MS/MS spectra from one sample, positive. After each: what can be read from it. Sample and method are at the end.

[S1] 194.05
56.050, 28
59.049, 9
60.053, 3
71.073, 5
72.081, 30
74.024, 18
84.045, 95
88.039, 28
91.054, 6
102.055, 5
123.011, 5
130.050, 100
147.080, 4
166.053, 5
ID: Fragments with one fitting formula: 130.050 C5H8NO3+, 91.054 C7H7+, 88.039 C3H6NO2+, 84.045 C4H6NO+, 74.024 C2H4NO2+, 59.049 C3H7O+, 56.050 C3H6N+. Possible markers: 84.045 (glutamate or glutamine fragment). Elutes at 552 s.

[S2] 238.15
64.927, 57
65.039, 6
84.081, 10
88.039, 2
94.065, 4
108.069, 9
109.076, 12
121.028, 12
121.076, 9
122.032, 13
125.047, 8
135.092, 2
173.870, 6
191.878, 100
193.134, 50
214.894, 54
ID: No confident match or formula. Elutes at 552 s.

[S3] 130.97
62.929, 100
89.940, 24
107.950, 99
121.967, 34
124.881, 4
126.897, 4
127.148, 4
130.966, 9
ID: Likely inorganic or metal-containing ion. (p = 0.80). Elutes at 553 s.

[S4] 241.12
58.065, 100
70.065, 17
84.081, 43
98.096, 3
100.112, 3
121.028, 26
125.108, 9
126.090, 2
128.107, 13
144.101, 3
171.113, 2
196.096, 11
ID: Fragments with one fitting formula: 128.107 C7H14NO+, 125.108 C7H13N2+, 121.028 C7H5O2+, 84.081 C5H10N+, 70.065 C4H8N+, 58.065 C3H8N+. Possible markers: 84.081 (lysine or pipecolate immonium), 70.065 (proline immonium). Elutes at 553 s.

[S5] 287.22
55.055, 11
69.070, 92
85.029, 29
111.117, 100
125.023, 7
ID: Fragments with one fitting formula: 85.029 C4H5O2+, 69.070 C5H9+, 55.055 C4H7+. Elutes at 554 s.

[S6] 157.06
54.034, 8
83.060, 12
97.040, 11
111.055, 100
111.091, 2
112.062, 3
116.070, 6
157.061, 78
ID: Fragments with one fitting formula: 111.055 C5H7N2O+, 97.040 C4H5N2O+, 83.060 C4H7N2+, 54.034 C3H4N+. Elutes at 554 s.

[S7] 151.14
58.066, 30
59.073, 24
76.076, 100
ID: The ion at 76.076 would be the monomer if this is a proton-bound dimer. Elutes at 555 s.

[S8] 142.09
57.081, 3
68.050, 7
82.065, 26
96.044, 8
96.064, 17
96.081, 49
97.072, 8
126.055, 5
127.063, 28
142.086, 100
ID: No confident match or formula. Elutes at 555 s.

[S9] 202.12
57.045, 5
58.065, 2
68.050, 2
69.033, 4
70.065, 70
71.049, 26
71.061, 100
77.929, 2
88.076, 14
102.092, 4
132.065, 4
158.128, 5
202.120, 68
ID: Fragments with one fitting formula: 158.128 C7H16N3O+, 88.076 C4H10NO+, 71.061 C3H7N2+, 71.049 C4H7O+, 70.065 C4H8N+. Possible markers: 70.065 (proline immonium). Elutes at 555 s.

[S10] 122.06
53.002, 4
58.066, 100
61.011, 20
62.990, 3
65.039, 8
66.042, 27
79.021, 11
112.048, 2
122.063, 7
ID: Fragments with one fitting formula: 65.039 C5H5+, 58.066 C3H8N+. Elutes at 556 s.

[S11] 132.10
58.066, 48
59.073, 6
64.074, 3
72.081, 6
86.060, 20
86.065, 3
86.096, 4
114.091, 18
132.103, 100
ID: Fragments with one fitting formula: 114.091 C6H12NO+, 86.096 C5H12N+, 86.060 C4H8NO+, 58.066 C3H8N+. Elutes at 556 s.

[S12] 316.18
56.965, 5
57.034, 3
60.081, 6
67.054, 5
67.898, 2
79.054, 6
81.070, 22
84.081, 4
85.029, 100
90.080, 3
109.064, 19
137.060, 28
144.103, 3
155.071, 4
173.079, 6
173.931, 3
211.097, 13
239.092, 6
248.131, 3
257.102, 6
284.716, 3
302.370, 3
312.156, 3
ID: Fragments with one fitting formula: 137.060 C8H9O2+, 109.064 C7H9O+, 85.029 C4H5O2+, 81.070 C6H9+, 79.054 C6H7+, 67.054 C5H7+, 60.081 C3H10N+. Possible markers: 85.029 (the acylcarnitine marker). Elutes at 556 s.

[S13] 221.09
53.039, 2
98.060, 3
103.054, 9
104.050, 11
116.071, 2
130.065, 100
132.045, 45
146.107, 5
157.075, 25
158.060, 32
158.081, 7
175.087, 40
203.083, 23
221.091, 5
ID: Unknown. Elutes at 558 s.

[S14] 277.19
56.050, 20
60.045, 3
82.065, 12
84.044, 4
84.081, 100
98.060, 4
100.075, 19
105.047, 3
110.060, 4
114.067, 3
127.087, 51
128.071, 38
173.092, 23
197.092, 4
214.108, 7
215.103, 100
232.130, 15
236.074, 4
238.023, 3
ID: Fragments with one fitting formula: 128.071 C6H10NO2+, 127.087 C6H11N2O+, 100.075 C5H10NO+, 84.081 C5H10N+, 82.065 C5H8N+, 56.050 C3H6N+. Possible markers: 84.081 (lysine or pipecolate immonium). Elutes at 558 s.

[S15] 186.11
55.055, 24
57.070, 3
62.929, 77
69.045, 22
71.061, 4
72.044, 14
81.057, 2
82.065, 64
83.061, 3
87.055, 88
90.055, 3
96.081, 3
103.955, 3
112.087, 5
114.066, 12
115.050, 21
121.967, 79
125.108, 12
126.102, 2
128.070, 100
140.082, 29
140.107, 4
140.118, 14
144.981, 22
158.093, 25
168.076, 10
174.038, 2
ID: Fragments with one fitting formula: 158.093 C6H12N3O2+, 140.118 C7H14N3+, 140.082 C6H10N3O+, 115.050 C4H7N2O2+. Elutes at 558 s.

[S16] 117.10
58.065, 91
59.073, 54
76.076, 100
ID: Not annotated. Elutes at 559 s.

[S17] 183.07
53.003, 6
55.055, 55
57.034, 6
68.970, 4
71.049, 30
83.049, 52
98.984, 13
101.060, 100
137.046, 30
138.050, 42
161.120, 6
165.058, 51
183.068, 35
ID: Fragments with one fitting formula: 55.055 C4H7+. Elutes at 560 s.

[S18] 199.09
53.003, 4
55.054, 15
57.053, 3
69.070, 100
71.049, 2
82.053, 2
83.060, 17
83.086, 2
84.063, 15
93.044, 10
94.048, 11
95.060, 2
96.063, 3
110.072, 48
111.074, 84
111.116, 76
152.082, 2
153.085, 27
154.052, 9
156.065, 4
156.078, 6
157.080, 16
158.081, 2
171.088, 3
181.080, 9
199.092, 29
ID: Ion formula probably C8H12N3O3+. The selected precursor is its M+1 isotope peak. Elutes at 560 s.

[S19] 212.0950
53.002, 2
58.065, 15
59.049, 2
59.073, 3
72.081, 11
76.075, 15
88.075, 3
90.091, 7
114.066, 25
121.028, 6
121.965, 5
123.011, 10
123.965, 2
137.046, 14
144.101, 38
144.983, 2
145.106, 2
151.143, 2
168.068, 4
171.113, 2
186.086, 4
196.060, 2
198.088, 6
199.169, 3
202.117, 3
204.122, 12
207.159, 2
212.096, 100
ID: Fragments with one fitting formula: 90.091 C4H12NO+, 88.075 C4H10NO+, 76.075 C3H10NO+, 72.081 C4H10N+, 59.049 C3H7O+, 58.065 C3H8N+. Elutes at 561 s.

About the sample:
Source: Homo sapiens
Instrument: Q Exactive
Material: urine
Smoking: NonSmoker
Method: pHILIC, Q Exactive, positive mode MS/MS
Clinical group: resistant hypertension patients
Extract: chloroform/methanol/water (1:3:1)
Dataset: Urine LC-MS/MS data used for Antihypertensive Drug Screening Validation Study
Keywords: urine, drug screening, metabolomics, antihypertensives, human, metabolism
